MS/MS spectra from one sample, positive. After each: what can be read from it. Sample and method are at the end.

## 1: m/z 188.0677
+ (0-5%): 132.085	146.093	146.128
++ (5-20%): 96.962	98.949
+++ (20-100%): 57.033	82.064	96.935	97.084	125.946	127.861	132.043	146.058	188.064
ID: Losses from the precursor: C2H2O to 146.058. Fragments with one fitting formula: 57.033 C3H5O+. Formula: undetermined. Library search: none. Elutes at 189 s.

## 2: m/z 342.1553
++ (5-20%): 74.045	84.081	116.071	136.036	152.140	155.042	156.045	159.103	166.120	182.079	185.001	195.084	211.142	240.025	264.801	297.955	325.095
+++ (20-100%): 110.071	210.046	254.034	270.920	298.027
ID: Fragments with one fitting formula: 116.071 C5H10NO2+, 84.081 C5H10N+. Formula: undetermined. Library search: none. Elutes at 192 s.

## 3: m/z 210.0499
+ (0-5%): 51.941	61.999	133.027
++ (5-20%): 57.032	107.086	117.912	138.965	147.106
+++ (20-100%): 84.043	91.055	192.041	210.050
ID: Formula: undetermined. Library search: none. Elutes at 186 s.

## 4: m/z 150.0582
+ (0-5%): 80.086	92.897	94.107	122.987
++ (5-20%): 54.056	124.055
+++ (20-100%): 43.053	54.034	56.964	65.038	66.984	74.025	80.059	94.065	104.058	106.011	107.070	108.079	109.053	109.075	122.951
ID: Fragments with one fitting formula: 74.025 C2H4NO2+, 43.053 C3H7+. Formula: undetermined. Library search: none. Elutes at 183 s.

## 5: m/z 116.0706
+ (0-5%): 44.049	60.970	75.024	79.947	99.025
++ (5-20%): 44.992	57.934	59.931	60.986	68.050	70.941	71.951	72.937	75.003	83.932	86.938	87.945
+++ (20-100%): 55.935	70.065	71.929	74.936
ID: The ion is C5H10NO2+. Some main peaks are unassigned, so the spectrum may be mixed. Elutes at 209 s.

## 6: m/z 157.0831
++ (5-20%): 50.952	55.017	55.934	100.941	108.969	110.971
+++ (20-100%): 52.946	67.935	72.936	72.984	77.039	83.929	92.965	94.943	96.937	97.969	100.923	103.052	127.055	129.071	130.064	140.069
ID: Losses from the precursor: 3 H2O to 103.052. Formula: undetermined. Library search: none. Elutes at 197 s.

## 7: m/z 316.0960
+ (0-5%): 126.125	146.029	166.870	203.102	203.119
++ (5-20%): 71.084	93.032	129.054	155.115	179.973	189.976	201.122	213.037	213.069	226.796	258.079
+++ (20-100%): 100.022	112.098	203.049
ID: Fragments with one fitting formula: 71.084 C5H11+. Formula candidates: C12H18N3O5S+ (62% of fragment height). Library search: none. Elutes at 198 s.

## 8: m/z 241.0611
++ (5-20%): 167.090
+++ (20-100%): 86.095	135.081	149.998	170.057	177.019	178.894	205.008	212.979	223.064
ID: The ion is C8H14N2NaO3S+. This ion alone may not settle the call. Some main peaks are unassigned, so the spectrum may be mixed. Elutes at 193 s.

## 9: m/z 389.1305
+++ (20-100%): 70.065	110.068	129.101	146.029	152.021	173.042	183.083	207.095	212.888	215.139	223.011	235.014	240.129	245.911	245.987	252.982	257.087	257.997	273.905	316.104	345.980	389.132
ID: Losses from the precursor: C5H8O4 to 257.087. Fragments with one fitting formula: 70.065 C4H8N+. Formula: undetermined. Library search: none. Elutes at 180 s.

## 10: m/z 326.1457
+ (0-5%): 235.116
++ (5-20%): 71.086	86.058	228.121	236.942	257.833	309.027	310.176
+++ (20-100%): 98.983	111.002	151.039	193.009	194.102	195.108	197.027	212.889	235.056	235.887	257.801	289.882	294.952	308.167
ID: Losses from the precursor: C5H8O4 to 194.102. Fragments with one fitting formula: 71.086 C5H11+. Formula: undetermined. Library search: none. Elutes at 203 s.

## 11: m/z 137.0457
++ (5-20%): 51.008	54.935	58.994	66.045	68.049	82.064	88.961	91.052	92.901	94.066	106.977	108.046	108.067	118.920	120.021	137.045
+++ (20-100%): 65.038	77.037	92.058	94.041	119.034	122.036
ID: C5H5N4O+; most likely C5H4N4O as [M+H]+. No structure assigned. Elutes at 199 s.

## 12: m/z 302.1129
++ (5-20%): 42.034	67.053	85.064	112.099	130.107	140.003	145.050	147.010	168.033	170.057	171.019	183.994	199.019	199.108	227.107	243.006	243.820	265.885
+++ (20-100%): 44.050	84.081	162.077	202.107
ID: Formula candidates: C15H16N3O4+ (70% of fragment height). Top candidate: [M+H]+ of C15H15N3O4. Under C15H16N3O4+: fragment formulas: 145.050 C6H9O4+, 85.064 C5H9O+, 84.081 C5H10N+, 67.053 C5H7+, 44.050 C2H6N+, 42.034 C2H4N+. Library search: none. Elutes at 194 s.

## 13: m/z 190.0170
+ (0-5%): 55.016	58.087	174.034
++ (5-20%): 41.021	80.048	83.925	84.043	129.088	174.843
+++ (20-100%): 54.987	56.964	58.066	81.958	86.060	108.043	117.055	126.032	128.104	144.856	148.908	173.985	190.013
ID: Fragments with one fitting formula: 86.060 C4H8NO+. Formula: undetermined. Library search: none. Elutes at 178 s.

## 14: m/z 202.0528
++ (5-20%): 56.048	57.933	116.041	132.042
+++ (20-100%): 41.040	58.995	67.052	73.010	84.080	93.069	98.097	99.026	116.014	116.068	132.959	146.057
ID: Tentative composition C8H12NO3S+. (p = 0.64). Elutes at 191 s.
Peak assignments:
  m/z 99.026 C5H7S+
  m/z 98.097 C6H12N+
  m/z 93.069 C7H9+
  m/z 84.080 C5H10N+
  m/z 73.010 C3H5S+
  m/z 58.995 C2H3S+
  m/z 56.048 C3H6N+
  m/z 41.040 C3H5+

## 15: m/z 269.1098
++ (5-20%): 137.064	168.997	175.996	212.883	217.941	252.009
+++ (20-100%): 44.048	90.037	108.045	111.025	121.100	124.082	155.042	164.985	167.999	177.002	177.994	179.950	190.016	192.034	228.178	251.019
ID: Tentative composition C10H18N2NaO5+. This ion alone may not settle the call. Some main peaks are unassigned, so the spectrum may be mixed. Elutes at 187 s.

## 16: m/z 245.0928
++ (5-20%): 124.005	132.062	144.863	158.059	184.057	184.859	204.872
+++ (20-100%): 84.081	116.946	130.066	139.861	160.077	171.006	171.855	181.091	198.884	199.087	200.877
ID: C13H13N2O3+; most likely C13H12N2O3 as [M+H]+. No structure assigned. Elutes at 202 s.

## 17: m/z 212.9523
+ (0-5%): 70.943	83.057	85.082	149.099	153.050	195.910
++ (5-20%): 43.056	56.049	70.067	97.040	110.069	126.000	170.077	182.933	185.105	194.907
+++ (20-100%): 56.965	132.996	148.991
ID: Losses from the precursor: SO3 to 132.996. Formula: undetermined. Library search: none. Elutes at 206 s.

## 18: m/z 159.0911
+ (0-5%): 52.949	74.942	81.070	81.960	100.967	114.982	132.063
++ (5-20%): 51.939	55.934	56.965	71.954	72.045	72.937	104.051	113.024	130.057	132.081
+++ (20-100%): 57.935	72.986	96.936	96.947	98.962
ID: Losses from the precursor: HCN to 132.081. Fragments with one fitting formula: 132.081 C9H10N+. Formula: undetermined. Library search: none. Elutes at 201 s.

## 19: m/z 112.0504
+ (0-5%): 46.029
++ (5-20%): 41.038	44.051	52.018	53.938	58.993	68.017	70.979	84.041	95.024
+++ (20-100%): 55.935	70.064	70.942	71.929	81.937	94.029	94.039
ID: C4H6N3O+; most likely C4H5N3O as [M+H]+. No structure assigned. Some main peaks are unassigned, so the spectrum may be mixed. Elutes at 207 s.

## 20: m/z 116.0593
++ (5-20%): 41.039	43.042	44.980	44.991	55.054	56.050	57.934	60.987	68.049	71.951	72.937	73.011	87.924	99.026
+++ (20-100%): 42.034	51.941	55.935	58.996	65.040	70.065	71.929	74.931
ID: Fragments with one fitting formula: 70.065 C4H8N+, 68.049 C4H6N+, 65.040 C5H5+, 56.050 C3H6N+, 55.054 C4H7+, 42.034 C2H4N+, 41.039 C3H5+. Formula: undetermined. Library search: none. Elutes at 204 s.

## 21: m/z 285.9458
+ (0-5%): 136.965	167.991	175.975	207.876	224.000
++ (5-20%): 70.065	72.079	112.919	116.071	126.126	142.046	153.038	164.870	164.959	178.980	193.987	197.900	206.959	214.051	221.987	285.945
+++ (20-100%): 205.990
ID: Losses from the precursor: SO3 to 205.990. Fragments with one fitting formula: 70.065 C4H8N+. Formula: undetermined. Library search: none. Elutes at 183 s.

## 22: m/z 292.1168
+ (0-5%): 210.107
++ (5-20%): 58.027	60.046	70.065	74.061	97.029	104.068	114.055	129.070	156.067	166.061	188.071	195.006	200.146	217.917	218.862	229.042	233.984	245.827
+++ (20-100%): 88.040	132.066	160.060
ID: Fragments with one fitting formula: 132.066 C5H10NO3+, 129.070 C10H9+, 114.055 C5H8NO2+, 88.040 C3H6NO2+, 74.061 C3H8NO+, 70.065 C4H8N+. Formula candidates: C15H18NO5+ (63% of fragment height). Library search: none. Elutes at 205 s.

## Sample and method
Organism: Homo sapiens
MS platform: 6545 Q-TOF LC/MS
Study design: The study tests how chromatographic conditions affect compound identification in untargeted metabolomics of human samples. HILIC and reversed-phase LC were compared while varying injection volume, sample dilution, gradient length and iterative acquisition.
Run details: method: reversed-phase LC; dose: 5 uL injection
Dataset: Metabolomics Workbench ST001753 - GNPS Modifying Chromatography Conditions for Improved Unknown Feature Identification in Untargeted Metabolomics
Keywords: GNPS
